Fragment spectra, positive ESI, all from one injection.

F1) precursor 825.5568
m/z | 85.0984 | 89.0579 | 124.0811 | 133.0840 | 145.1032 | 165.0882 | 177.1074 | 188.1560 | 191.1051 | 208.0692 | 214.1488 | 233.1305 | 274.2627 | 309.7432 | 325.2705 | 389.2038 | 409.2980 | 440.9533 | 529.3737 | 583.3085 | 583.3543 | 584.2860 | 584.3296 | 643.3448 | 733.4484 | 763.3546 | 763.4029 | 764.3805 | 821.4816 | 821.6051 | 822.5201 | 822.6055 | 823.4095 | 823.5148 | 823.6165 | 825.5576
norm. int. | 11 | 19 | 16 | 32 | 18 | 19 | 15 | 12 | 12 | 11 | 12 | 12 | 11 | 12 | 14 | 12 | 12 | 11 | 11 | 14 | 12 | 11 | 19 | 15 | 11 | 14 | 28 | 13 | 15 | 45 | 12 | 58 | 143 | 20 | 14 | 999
Best ion formula, uncertain: C40H82NaO15+. This ion alone may not settle the call. It comes off at 6.5 min.

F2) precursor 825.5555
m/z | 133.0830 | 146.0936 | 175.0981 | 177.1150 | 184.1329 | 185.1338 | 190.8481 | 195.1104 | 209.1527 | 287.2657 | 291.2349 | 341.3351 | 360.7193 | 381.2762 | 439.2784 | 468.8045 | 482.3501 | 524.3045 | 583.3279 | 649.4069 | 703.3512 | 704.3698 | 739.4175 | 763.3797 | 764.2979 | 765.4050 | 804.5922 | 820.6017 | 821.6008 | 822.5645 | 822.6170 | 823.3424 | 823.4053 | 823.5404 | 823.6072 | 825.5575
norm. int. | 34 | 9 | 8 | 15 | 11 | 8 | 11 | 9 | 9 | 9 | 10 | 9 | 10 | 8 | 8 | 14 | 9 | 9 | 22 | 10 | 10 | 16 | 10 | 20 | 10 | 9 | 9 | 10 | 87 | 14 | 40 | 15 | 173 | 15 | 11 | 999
Best ion formula, uncertain: C40H82NaO15+. This ion alone may not settle the call. It comes off at 6.4 min.

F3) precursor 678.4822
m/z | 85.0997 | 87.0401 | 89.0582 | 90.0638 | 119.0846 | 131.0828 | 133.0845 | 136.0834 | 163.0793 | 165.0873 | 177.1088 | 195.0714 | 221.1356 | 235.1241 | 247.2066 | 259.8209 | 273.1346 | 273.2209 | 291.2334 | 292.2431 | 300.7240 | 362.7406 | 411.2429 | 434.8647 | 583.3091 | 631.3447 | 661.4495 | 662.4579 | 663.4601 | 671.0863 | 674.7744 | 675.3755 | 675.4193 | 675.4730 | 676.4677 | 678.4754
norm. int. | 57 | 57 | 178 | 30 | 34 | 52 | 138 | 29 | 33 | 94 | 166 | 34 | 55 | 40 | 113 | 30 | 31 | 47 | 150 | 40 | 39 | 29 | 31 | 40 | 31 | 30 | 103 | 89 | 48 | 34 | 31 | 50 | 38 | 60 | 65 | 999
Composition C35H68NO11+; not identified further. This scan alone may not settle the call. It comes off at 6.4 min.

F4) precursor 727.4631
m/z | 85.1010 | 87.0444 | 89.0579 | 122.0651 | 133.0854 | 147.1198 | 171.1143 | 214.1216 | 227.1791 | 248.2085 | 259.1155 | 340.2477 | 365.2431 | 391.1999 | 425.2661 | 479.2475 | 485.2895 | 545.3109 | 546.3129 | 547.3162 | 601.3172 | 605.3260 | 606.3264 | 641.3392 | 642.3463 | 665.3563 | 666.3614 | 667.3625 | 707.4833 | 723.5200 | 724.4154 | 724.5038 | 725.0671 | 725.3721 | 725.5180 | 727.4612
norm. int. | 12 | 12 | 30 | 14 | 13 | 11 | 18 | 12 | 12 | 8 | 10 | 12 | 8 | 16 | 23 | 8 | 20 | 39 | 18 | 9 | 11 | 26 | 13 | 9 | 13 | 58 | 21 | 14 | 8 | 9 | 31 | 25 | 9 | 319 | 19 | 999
Best ion formula, uncertain: C37H68NaO12+. This ion alone may not settle the call. It comes off at 6.3 min.

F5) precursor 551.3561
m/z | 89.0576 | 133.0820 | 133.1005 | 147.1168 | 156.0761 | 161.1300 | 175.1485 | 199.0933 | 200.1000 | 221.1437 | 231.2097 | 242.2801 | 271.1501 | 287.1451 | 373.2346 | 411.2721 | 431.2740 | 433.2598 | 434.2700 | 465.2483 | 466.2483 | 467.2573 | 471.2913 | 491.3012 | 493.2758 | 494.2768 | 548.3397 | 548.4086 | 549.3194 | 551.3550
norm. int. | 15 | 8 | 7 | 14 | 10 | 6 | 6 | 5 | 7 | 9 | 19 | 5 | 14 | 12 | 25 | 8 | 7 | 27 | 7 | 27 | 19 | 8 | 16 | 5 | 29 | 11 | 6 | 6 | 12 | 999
Best ion formula, uncertain: C31H51O8+. This scan alone may not settle the call. It comes off at 6.4 min.

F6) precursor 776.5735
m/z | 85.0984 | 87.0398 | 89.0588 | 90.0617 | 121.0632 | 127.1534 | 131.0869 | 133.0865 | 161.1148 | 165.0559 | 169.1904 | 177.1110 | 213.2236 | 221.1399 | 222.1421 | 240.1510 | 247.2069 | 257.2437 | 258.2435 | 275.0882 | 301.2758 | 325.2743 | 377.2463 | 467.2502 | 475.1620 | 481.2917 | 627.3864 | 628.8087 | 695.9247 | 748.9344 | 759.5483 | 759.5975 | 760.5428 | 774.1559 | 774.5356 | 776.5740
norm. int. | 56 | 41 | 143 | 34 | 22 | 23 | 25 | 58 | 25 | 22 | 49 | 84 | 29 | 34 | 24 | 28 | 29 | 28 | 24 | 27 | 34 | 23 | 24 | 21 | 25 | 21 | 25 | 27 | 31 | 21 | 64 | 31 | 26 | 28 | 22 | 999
Best ion formula, uncertain: C38H82NO14+. It comes off at 6.5 min.

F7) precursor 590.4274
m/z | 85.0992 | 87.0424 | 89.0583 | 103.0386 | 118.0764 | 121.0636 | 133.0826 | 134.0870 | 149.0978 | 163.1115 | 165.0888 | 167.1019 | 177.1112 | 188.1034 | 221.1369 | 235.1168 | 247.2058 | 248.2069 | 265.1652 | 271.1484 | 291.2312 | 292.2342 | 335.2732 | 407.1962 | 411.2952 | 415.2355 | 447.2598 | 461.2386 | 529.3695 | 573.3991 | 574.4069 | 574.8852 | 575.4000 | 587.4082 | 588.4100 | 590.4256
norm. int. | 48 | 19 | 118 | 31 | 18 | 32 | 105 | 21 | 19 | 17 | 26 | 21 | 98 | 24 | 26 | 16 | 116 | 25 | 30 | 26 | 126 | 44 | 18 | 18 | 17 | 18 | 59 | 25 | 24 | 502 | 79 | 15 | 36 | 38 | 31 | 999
ann | - | - | - | C4H7O3+ | - | C8H9O+ | - | - | - | - | - | - | - | - | - | - | C17H27O+ | - | C12H25O6+ | C21H19+ | C19H31O2+ | - | - | - | - | - | C22H39O9+ (loss of C9H21N) | - | C29H53O8+ (loss of C2H7NO) | C31H57O9+ (loss of NH3) | - | - | - | - | - | precursor
Tentatively CCCCCCCCCc1ccc(OCCOCCOCCOCCOCCOCCOCCOCCO)cc1 or a related isomer (C31H56O9, [M+NH4]+). It comes off at 6.4 min.
Candidates for C31H56O9 [M+NH4]+, with the chance of each: CCCCCCC(C)(C)c1ccc(OCCOCCOCCOCCOCCOCCOCCOCCO)cc1, p=19%; CCCCCCCCCc1ccc(OCCOCCOCCOCCOCCOCCOCCOCCO)cc1, p=18%; other, p=63%

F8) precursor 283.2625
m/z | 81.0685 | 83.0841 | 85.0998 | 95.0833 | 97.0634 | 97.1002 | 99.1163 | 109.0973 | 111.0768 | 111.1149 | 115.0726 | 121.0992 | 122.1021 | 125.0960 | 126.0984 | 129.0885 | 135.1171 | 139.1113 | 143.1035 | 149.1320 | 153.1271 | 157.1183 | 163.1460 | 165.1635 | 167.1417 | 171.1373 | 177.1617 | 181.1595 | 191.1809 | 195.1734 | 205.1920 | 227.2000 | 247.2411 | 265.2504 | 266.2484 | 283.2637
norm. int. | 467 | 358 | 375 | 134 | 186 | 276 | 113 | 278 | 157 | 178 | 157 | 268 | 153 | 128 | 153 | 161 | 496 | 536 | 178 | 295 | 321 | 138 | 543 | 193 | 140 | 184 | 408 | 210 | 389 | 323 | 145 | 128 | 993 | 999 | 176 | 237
Composition C18H35O2+; not identified further. This scan alone may not settle the call. It comes off at 6.4 min.

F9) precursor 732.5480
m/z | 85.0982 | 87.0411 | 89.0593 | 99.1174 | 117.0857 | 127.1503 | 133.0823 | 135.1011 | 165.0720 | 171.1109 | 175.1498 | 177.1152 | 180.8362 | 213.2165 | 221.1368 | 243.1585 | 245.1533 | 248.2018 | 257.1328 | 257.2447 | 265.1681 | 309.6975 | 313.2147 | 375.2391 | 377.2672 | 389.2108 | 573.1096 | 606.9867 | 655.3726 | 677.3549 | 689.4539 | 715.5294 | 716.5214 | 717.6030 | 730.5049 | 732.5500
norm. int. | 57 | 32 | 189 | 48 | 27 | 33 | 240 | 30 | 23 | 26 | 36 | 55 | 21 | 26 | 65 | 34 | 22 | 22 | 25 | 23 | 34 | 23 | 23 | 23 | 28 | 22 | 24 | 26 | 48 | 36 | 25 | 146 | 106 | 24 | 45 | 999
Best ion formula, uncertain: C36H78NO13+. This scan alone may not settle the call. It comes off at 6.5 min.

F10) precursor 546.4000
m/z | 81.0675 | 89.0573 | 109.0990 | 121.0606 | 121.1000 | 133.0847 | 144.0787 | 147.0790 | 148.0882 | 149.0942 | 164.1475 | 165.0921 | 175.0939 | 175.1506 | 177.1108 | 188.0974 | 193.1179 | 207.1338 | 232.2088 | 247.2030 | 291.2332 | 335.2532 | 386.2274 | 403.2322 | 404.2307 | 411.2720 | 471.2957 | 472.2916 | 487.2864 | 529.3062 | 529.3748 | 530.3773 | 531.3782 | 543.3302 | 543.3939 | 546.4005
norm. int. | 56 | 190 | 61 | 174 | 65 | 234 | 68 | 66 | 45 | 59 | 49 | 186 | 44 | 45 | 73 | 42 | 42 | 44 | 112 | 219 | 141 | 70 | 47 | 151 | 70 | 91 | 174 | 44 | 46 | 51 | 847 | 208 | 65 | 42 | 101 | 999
Composition C29H56NO8+; not identified further. This scan alone may not settle the call. It comes off at 6.4 min.

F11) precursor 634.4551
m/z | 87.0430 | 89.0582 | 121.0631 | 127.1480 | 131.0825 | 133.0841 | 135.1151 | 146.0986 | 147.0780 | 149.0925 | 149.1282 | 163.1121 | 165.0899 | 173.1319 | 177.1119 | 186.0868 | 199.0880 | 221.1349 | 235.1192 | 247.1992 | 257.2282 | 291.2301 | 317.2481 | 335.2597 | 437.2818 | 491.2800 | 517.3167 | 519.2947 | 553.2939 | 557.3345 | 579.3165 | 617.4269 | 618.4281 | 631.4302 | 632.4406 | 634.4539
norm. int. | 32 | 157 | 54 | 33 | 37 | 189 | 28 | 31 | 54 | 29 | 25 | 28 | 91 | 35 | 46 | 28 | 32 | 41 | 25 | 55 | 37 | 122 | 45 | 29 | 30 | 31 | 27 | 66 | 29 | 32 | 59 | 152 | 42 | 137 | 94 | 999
Composition C33H64NO10+; not identified further. This scan alone may not settle the call. It comes off at 6.3 min.

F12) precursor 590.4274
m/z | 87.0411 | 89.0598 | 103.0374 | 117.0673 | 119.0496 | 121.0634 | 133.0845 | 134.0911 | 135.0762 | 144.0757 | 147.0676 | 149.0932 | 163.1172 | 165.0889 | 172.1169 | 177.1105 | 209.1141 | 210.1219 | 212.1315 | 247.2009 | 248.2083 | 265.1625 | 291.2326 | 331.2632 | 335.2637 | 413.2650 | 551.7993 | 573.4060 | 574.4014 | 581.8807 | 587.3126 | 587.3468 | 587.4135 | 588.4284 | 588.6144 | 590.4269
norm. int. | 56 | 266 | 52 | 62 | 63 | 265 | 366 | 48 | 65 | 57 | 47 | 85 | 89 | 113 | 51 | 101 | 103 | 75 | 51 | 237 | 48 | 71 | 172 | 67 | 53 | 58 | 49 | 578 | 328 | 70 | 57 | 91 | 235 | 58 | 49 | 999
Composition C31H60NO9+; not identified further. This scan alone may not settle the call. It comes off at 6.3 min.

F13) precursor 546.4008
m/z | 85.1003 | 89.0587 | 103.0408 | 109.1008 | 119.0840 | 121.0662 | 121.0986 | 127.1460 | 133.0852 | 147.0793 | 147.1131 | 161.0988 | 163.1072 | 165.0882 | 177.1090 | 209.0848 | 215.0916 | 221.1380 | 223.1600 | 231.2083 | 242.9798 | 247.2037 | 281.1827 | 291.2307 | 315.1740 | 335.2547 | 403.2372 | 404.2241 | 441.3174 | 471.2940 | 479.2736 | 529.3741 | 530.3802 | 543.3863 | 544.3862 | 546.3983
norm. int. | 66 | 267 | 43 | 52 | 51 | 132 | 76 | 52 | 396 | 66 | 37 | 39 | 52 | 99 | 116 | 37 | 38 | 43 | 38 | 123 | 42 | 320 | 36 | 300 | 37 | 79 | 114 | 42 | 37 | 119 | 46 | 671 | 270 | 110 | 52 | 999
ann | C6H13+ | - | - | C8H13+ | - | - | - | - | - | C10H11O+ | - | - | - | - | - | - | C10H15O5+ | - | - | - | - | C17H27O+ | - | C19H31O2+ | - | - | - | - | - | - | - | C29H53O8+ (loss of NH3) | - | - | - | precursor
Tentatively CCCCCCCCCc1ccc(OCCOCCOCCOCCOCCOCCOCCO)cc1 or a related isomer (C29H52O8, [M+NH4]+). It comes off at 6.4 min.
Candidates for C29H52O8 [M+NH4]+, with the chance of each: CCCCCCC(C)(C)c1ccc(OCCOCCOCCOCCOCCOCCOCCO)cc1, p=21%; CCCCCCCCCc1ccc(OCCOCCOCCOCCOCCOCCOCCO)cc1, p=12%; other, p=67%

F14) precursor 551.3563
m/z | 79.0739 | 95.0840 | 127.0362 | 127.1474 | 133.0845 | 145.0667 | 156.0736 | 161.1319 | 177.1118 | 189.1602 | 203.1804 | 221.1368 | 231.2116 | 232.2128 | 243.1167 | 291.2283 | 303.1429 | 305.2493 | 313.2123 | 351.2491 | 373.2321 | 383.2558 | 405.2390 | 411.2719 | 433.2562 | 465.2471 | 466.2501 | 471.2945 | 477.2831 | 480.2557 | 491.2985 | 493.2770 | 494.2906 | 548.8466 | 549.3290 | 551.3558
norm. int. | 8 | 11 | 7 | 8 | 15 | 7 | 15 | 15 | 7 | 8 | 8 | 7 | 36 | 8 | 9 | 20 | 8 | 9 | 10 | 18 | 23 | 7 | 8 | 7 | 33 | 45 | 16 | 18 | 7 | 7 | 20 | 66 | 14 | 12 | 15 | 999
ann | - | - | C4H8NaO3+ | C9H19+ | - | - | - | C12H17+ | - | - | - | - | C17H27+ | - | C19H15+ | C17H32NaO2+ | C14H23O7+ | - | C19H30NaO2+ | C19H36NaO4+ | C21H34NaO4+ (loss of C8H18O4) | - | - | - | C23H38NaO6+ (loss of C6H14O2) | C23H38NaO8+ (loss of C6H14) | - | - | C25H42NaO7+ (loss of C4H10O) | - | C26H44NaO7+ (loss of C3H8O) | C25H42NaO8+ (loss of C4H10) | - | - | - | precursor
Best ion formula, uncertain: C29H52NaO8+. This ion alone may not settle the call. It comes off at 6.4 min.

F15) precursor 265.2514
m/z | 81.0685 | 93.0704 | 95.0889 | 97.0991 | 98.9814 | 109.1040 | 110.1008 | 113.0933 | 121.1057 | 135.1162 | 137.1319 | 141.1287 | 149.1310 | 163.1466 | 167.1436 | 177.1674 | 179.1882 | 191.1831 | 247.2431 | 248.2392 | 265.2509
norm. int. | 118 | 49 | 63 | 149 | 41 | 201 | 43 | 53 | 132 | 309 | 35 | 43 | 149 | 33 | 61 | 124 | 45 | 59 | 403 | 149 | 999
Composition C18H33O+; not identified further. This scan alone may not settle the call. It comes off at 6.4 min.

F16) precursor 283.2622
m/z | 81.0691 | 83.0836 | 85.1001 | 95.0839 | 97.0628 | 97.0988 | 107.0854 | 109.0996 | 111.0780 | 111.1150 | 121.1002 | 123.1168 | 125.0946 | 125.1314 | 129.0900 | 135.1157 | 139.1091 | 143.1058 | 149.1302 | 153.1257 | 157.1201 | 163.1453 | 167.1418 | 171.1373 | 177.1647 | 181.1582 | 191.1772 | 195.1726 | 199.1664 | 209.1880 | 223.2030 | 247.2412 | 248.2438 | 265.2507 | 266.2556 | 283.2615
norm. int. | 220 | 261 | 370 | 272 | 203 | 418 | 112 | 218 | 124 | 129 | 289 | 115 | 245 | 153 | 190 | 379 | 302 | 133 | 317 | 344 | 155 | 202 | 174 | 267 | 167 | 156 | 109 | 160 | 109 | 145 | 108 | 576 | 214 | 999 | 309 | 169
Composition C18H35O2+; not identified further. This scan alone may not settle the call. It comes off at 6.4 min.

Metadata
Species: Homo sapiens
MS platform: maXis impact HD
Sample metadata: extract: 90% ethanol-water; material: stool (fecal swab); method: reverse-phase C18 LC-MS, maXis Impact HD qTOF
Study: American Gut Phase 1 - Metabolomics
